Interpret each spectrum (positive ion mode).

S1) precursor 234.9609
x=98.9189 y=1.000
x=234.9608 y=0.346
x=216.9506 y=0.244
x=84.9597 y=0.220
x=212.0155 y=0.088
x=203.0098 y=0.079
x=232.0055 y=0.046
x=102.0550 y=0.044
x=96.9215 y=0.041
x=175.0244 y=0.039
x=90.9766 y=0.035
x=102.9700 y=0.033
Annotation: Likely inorganic or metal-containing ion. Estimated probability 0.80. Observed at 0.2 min.

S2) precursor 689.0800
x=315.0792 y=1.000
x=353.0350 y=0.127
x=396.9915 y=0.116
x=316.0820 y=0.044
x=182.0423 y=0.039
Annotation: Ranked ion formulas (unconfirmed): C30H25O17S+ (score 0.13, explains 92%). Observed at 0.3 min.

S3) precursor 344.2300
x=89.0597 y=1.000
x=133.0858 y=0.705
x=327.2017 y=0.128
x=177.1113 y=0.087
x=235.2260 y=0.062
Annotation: Small ions: 133.0858 C6H13O3+, 89.0597 C4H9O2+. Possible markers: 133.0858 (polyethylene glycol unit), 89.0597 (polyethylene glycol unit). Observed at 2.2 min.

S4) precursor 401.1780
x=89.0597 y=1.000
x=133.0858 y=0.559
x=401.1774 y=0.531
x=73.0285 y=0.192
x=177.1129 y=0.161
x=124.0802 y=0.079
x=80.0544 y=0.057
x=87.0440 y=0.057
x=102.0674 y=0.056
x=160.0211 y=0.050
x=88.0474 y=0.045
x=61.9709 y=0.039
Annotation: Small ions: 133.0858 C6H13O3+, 89.0597 C4H9O2+, 87.0440 C4H7O2+, 73.0285 C3H5O2+. Possible markers: 133.0858 (polyethylene glycol unit), 89.0597 (polyethylene glycol unit). Observed at 3.3 min.

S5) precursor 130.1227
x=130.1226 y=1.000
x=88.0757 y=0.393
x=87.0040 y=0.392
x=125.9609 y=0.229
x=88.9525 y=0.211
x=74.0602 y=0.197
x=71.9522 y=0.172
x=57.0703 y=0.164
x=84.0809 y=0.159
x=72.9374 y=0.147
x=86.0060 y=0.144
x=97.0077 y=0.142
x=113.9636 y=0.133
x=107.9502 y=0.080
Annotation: Ion C7H16NO+, likely [M+H]+ of C7H15NO; structure open. Observed at 3.3 min.

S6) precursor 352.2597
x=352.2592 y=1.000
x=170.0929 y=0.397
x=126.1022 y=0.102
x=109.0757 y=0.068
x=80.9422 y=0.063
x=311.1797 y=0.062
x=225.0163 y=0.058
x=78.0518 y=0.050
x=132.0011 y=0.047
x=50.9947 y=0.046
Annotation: Ion C19H34N3O3+, likely [M+H]+ of C19H33N3O3; structure open. Class: Carboxylic acids and derivatives. This scan alone may not settle the call. Estimated probability 0.92. Observed at 3.6 min.
Candidates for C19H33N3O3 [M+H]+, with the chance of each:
CCCCCCCCCCCC(=O)NC(Cc1cncn1C)C(=O)O (in silico) 0.19
none of these 0.81
Peaks:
m/z 109.0757 C6H9N2+
m/z 126.1022 C6H12N3+
m/z 170.0929 C7H12N3O2+
m/z 352.2592 C19H34N3O3+ precursor

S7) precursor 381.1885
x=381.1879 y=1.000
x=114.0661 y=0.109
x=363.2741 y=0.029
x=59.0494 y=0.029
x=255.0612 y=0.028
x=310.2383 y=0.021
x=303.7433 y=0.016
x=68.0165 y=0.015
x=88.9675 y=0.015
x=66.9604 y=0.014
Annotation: Small ions: 114.0661 C4H8N3O+, 59.0494 C3H7O+. Observed at 3.9 min.

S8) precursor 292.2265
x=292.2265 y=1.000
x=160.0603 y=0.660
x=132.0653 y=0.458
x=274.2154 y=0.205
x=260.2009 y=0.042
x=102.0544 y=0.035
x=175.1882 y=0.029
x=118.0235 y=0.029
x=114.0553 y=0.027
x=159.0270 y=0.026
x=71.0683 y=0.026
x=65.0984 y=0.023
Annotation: Ion formula probably C18H30NO2+. Observed at 4.5 min.

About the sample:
Organism: Homo sapiens
MS platform: Q Exactive
Study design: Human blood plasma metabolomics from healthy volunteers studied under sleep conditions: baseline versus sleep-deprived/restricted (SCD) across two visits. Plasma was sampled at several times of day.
Clinical group: sleep deprivation
Time: Visit1
Material: blood plasma
Sampling clock time: 17:20
Extract: methanol-water (4:1)
Method: C18 positive mode Q Exactive
Data set: ONR Primary - Human-Plasma
